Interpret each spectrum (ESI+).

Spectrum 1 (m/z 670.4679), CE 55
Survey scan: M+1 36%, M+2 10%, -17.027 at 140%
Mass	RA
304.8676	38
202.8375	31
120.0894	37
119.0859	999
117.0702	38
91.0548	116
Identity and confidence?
Tentative formulas, best first: C40H64NO7+ 0.76. Assuming C40H64NO7+: assigned ions: 119.0859 C9H11+, 91.0548 C7H7+. tR 15.1 min.

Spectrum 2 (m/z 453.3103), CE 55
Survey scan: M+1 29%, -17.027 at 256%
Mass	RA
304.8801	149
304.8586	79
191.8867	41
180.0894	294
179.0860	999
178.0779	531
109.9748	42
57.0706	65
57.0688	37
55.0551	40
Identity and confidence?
Best ion formula, uncertain: C28H41N2O3+. This ion alone may not settle the call. Confidence 0.89. tR 15.1 min.
Fragment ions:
- 57.0706: C4H9+
- 178.0779: C14H10+•
- 179.0860: C14H11+

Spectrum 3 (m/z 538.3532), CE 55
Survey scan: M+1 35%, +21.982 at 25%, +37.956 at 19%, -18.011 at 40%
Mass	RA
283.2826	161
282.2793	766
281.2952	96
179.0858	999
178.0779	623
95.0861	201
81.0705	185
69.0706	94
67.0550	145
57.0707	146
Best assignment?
By mass alone: 95.0861 C7H11+, 81.0705 C6H9+, 69.0706 C5H9+, 67.0550 C5H7+, 57.0707 C4H9+. tR 15.1 min.

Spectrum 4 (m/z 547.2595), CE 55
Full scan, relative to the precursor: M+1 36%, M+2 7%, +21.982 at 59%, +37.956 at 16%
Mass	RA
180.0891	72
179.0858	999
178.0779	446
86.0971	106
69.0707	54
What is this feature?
Best ion formula, uncertain: C35H35N2O4+. Confidence 0.87. tR 15.1 min.
Fragment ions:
- 69.0707: C5H9+
- 86.0971: C5H12N+
- 178.0779: C14H10+•
- 179.0858: C14H11+

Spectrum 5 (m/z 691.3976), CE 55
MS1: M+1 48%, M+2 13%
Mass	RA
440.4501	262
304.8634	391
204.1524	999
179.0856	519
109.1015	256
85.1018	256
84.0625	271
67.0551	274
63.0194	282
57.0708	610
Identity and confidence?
By mass alone: 109.1015 C8H13+, 85.1018 C6H13+, 67.0551 C5H7+. tR 15.2 min.

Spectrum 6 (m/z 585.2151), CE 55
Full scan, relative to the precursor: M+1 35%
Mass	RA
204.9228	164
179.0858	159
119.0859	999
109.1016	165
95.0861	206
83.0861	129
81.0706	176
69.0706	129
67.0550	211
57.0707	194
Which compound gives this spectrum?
Likely formula C35H34N2O4 ([M+K]+, ion C35H34KN2O4+). This ion alone may not settle the call. Confidence 0.80. tR 15.2 min.
Fragment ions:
- 57.0707: C4H9+
- 67.0550: C5H7+
- 69.0706: C5H9+
- 81.0706: C6H9+
- 83.0861: C6H11+
- 95.0861: C7H11+
- 109.1016: C8H13+
- 119.0859: C9H11+
- 179.0858: C14H11+

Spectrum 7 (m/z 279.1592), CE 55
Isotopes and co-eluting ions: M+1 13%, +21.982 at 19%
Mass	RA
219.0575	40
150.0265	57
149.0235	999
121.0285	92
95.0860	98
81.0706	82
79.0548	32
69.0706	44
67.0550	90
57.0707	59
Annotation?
Likely formula C16H22O4 ([M+H]+, ion C16H23O4+). Confidence 0.98. tR 15.2 min.
Candidates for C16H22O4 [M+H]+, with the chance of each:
- 30% Dibutyl phthalate, CCCCOC(=O)c1ccccc1C(=O)OCCCC
- 8% Diisobutyl phthalate, CC(C)COC(=O)c1ccccc1C(=O)OCC(C)C
- 62% not listed
Fragment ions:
- 57.0707: C4H9+
- 67.0550: C5H7+
- 69.0706: C5H9+
- 81.0706: C6H9+ loss of C10H14O4
- 95.0860: C7H11+ loss of C9H12O4
- 121.0285: C7H5O2+ loss of C9H18O2
- 149.0235: C8H5O3+ loss of C8H18O

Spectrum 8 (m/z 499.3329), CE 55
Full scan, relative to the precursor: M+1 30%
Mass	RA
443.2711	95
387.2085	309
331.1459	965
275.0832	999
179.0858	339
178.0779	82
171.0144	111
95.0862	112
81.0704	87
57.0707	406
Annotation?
By mass alone: 95.0862 C7H11+, 81.0704 C6H9+. tR 15.2 min.

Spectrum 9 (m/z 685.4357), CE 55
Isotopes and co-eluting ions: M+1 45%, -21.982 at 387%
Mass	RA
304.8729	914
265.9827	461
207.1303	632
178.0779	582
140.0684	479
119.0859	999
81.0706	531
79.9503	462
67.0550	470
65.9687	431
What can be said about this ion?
Composition C42H63NaO4P+; not identified further. This ion alone may not settle the call. Much of the strong signal is not assigned to this ion. tR 15.2 min.

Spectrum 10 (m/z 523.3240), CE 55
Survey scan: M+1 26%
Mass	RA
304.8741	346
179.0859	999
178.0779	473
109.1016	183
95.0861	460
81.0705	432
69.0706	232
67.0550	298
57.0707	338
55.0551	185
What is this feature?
Likely formula C27H48O8 ([M+Na]+, ion C27H48NaO8+). This ion alone may not settle the call. Confidence 0.87. tR 15.2 min.
Fragment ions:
- 55.0551: C4H7+
- 57.0707: C4H9+
- 67.0550: C5H7+
- 69.0706: C5H9+
- 81.0705: C6H9+
- 95.0861: C7H11+
- 109.1016: C8H13+
- 178.0779: C14H10+•
- 179.0859: C14H11+

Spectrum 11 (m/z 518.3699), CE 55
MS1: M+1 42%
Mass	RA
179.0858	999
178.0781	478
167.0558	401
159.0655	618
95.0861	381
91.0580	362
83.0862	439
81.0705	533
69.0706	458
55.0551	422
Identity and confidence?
Composition C27H52NO8+; not identified further. A better scan would help confirm this. Confidence 0.97. tR 15.2 min.
Fragment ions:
- 55.0551: C4H7+
- 69.0706: C5H9+
- 81.0705: C6H9+
- 83.0862: C6H11+
- 95.0861: C7H11+
- 159.0655: C7H11O4+
- 167.0558: C5H11O6+
- 178.0781: C14H10+•
- 179.0858: C14H11+

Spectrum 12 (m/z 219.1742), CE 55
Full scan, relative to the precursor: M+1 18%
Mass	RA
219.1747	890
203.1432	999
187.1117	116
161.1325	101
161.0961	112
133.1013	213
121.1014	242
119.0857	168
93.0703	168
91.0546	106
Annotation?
[M+H-H2O]+ of C15H24O2; a weak lead is 3,5-Di-tert-butyl-4-hydroxybenzyl alcohol, CC(C)(C)c1cc(CO)cc(C(C)(C)C)c1O or something close to it. Class: Benzene and substituted derivatives. Confidence 0.56. tR 15.2 min.
Candidates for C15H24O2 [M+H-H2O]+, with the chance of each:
- 31% 3,5-Di-tert-butyl-4-hydroxybenzyl alcohol, CC(C)(C)c1cc(CO)cc(C(C)(C)C)c1O
- 3% 2,6-di-tert-butyl-4-methoxyphenol, COc1cc(C(C)(C)C)c(O)c(C(C)(C)C)c1
- 66% not listed
Fragment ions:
- 91.0546: C7H7+ loss of C8H16O
- 93.0703: C7H9+ loss of C8H14O
- 119.0857: C9H11+ loss of C6H12O
- 121.1014: C9H13+ loss of C6H10O
- 133.1013: C10H13+ loss of C5H10O
- 161.0961: C11H13O+ loss of C4H10
- 161.1325: C12H17+ loss of C3H6O
- 203.1432: C14H19O+ loss of CH4
- 219.1747: precursor

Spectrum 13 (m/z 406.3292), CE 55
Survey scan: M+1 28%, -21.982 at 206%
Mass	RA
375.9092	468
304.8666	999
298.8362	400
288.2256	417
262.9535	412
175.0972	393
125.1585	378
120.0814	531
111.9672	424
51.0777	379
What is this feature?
Composition C23H45NNaO3+; not identified further. This ion alone may not settle the call. Much of the strong signal is not assigned to this ion. tR 15.2 min.

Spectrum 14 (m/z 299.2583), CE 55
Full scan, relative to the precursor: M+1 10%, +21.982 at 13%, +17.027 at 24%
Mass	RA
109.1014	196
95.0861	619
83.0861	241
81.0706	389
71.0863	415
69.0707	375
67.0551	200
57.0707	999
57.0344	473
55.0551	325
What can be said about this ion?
A weak lead: MG 15:0, C18H36O4, [M+H-H2O]+. Confidence 0.50. tR 15.2 min.
Fragment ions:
- 55.0551: C4H7+
- 57.0344: C3H5O+
- 57.0707: C4H9+
- 67.0551: C5H7+
- 69.0707: C5H9+
- 71.0863: C5H11+
- 81.0706: C6H9+
- 83.0861: C6H11+
- 95.0861: C7H11+
- 109.1014: C8H13+ loss of C10H22O3

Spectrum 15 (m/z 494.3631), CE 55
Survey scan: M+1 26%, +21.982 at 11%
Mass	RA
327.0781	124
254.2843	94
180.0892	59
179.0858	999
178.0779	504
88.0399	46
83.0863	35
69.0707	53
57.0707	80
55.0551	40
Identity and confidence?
By mass alone: 69.0707 C5H9+, 57.0707 C4H9+. tR 15.2 min.

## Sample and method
Species: Bacteroides fragilis
MS platform: Thermo Q-Exactive HF
Method: Fmoc-derivatization-LC-HRMS
Strain: ATCC 25285
Treatment: 13C-labelled inulin tracer
Time: 24 h
Material: microbial cells
Sample: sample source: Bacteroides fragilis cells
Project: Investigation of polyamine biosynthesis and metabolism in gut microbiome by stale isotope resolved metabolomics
